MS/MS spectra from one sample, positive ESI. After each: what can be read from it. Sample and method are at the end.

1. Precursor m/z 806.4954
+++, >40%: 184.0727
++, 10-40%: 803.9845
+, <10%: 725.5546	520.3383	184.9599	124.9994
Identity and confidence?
Tentative composition C42H74NNaO10P+. Another ion of the same compound would help confirm this. (p = 0.55). RT = 5.9 min

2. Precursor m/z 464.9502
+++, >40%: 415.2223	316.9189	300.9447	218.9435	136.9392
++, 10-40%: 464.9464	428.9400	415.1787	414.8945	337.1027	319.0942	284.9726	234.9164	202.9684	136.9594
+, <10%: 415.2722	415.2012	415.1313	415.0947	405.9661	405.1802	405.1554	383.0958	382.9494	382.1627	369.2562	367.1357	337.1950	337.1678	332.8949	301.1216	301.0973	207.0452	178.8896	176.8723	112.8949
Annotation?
Likely inorganic or metal-containing ion. (p = 0.80). RT = 0.5 min

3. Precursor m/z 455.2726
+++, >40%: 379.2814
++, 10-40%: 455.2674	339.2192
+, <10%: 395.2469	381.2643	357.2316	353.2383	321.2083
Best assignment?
Tentative composition C27H39N2O2S+. RT = 2.9 min

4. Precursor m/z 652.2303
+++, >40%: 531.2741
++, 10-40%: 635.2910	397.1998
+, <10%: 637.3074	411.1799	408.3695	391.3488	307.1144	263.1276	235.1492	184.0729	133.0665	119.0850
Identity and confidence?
Formula candidates: C31H39N3NaO9S+, score 0.09. RT = 2.7 min

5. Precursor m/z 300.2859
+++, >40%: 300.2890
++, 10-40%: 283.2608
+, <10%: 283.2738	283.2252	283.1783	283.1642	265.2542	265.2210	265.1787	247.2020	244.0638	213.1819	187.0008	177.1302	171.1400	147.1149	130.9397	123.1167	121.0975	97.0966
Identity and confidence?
Losses from the precursor: NH3 to 283.2608. RT = 2.5 min

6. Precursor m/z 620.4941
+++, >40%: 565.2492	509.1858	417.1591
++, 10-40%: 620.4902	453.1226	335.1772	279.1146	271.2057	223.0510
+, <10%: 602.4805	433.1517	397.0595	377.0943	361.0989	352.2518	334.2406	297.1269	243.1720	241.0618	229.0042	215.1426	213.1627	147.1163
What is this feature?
Tentative composition C34H70NO6S+. This scan alone may not settle the call. Some main peaks are unassigned, so the spectrum may be mixed. RT = 4.7 min

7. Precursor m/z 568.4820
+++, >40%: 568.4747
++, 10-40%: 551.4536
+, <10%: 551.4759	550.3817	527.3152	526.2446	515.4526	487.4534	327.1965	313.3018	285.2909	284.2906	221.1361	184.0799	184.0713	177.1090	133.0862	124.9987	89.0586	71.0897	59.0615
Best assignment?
Tentative composition C30H66NO8+. The call may need more than this one scan. (p = 0.52). RT = 3.5 min.
Candidates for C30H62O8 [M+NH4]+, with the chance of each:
- CCCCCCCCCCCCCCCCOCCOCCOCCOCCOCCOCCOCCO 21%
- something else 79%
Fragment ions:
- 568.4747: C30H66NO8+ (precursor)
- 551.4536: C30H63O8+ (NH3 lost)

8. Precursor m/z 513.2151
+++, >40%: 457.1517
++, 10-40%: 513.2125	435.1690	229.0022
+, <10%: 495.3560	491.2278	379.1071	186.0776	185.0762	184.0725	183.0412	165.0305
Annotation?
Losses from the precursor: C4H8 to 457.1517, C6H6 to 435.1690. RT = 2.0 min

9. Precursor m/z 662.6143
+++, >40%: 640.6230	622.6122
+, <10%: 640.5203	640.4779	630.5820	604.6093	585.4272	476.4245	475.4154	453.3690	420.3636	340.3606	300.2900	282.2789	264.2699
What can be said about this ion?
Likely inorganic or metal-containing ion. (p = 0.80). RT = 8.3 min

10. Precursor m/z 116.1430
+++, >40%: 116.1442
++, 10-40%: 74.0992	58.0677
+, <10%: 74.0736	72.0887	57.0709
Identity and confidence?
Tentative composition C7H18N+. RT = 8.3 min

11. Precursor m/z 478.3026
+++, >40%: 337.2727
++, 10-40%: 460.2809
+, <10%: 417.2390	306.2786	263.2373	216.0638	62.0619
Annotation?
Tentative composition C23H44NO9+. The call may need more than this one scan. (p = 0.52). RT = 1.5 min.
Fragment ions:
- 337.2727: C21H37O3+ (C2H7NO6 lost)
- 306.2786: C20H36NO+ (C3H8O8 lost)
- 263.2373: C18H31O+

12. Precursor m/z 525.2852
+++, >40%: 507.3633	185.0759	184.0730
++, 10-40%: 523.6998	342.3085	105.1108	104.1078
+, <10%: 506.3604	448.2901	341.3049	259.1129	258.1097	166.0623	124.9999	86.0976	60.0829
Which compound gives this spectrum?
Low-mass fragments fit 104.1078 C5H14NO+, 86.0976 C5H12N+. Often a marker: 104.1078 (choline); isomers are possible. RT = 2.4 min

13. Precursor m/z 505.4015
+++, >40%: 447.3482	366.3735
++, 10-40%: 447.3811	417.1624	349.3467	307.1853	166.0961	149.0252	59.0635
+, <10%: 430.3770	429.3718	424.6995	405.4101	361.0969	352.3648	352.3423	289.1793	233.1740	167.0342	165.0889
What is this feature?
Formula candidates: C30H53N2O4+, score 0.25. RT = 5.4 min

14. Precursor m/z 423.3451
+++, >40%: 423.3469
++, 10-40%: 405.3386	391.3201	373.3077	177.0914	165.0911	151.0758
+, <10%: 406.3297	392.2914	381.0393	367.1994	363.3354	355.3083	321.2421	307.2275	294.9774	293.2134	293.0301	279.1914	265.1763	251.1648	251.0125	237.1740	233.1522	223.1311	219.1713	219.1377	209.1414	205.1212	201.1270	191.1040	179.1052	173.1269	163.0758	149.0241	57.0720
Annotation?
Tentative composition C26H47O4+. (p = 0.69). RT = 5.0 min.
Fragment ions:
- 423.3469: C26H47O4+ (precursor)
- 405.3386: C26H45O3+ (H2O lost)
- 391.3201: C25H43O3+ (CH4O lost)
- 373.3077: C25H41O2+ (CH6O2 lost)
- 321.2421: C20H33O3+ (C6H14O lost)
- 307.2275: C19H31O3+ (C7H16O lost)
- 293.2134: C18H29O3+ (C8H18O lost)
- 251.1648: C15H23O3+ (C11H24O lost)
- 219.1377: C14H19O2+
- 205.1212: C13H17O2+
- 201.1270: C14H17O+
- 177.0914: C11H13O2+
- 165.0911: C10H13O2+
- 163.0758: C10H11O2+
- 151.0758: C9H11O2+

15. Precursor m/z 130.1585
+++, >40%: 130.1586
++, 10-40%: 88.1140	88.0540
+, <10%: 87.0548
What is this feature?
Tentative composition C8H20N+. RT = 8.7 min

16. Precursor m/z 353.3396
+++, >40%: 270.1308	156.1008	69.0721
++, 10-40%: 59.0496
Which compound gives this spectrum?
Tentative composition C23H45O2+. This scan alone may not settle the call. RT = 5.2 min

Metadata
Source: Mus musculus
Sample metadata: material: plasma; treatment: maternal Western high-fat diet, no BPA; time: 10 months
Dataset: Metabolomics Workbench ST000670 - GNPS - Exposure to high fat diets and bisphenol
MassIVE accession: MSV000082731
